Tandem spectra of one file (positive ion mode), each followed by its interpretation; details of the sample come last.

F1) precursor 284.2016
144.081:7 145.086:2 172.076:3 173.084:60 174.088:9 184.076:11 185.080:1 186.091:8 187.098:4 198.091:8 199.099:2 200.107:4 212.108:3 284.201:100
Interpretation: Tentatively 3-methyl-2-[(E)-non-2-enyl]-1H-quinolin-4-one, CCCCCCC=CCc1[nH]c2ccccc2c(=O)c1C (C19H25NO, [M+H]+). Class: Quinolines and derivatives. Estimated probability 0.62. Retention 19.3 min.
Possible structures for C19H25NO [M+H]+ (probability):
- 3-methyl-2-[(E)-non-2-enyl]-1H-quinolin-4-one, CCCCCCC=CCc1[nH]c2ccccc2c(=O)c1C: 62%
- 2-methyl-3-[(Z)-non-2-enyl]-1H-quinolin-4-one, CCCCCCC=CCc1c(C)[nH]c2ccccc2c1=O: 6%
- none of these: 32%

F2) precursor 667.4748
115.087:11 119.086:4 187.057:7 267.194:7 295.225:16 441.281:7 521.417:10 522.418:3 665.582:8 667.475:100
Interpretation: C36H68NaO9+; most likely C36H68O9 as [M+Na]+. No structure assigned. This scan alone may not settle the call. Estimated probability 0.92. Retention 19.4 min.
Possible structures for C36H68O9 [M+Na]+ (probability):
- CCCCCCCCCCCCCC(CC(=O)OC(CCCCCCCCCCC)CC(=O)O)OC1OC(C)C(O)C(O)C1O (in silico): 12%
- CCCCCCCCCCCCCCCC(=O)OCC(COC1OC(C)C(O)C(O)C1O)OC(=O)CCCCCCCCCC: 4%
- CCCCCCCCCCCCCC(CC(=O)O)OC(=O)CC(CCCCCCCCCCC)OC1OC(C)C(O)C(O)C1O (in silico): 4%
- none of these: 80%

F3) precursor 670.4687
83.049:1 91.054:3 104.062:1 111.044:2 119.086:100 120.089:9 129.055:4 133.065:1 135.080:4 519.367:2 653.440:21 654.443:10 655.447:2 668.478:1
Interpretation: Best ion formula, uncertain: C40H64NO7+. Estimated probability 0.77. Retention 19.5 min.

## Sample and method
Source: Burkholderia
Mass spectrometer: impact
Preparation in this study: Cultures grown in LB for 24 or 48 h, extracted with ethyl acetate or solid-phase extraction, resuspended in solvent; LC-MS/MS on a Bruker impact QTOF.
Sample metadata: medium: LB; time: 24 h; extract: ethyl acetate; strain: Burkholderia multivorans CF-1
Dataset: Burkholderia trimethoprim LB
Tags: Burkholderia, Trimethoprim
Repository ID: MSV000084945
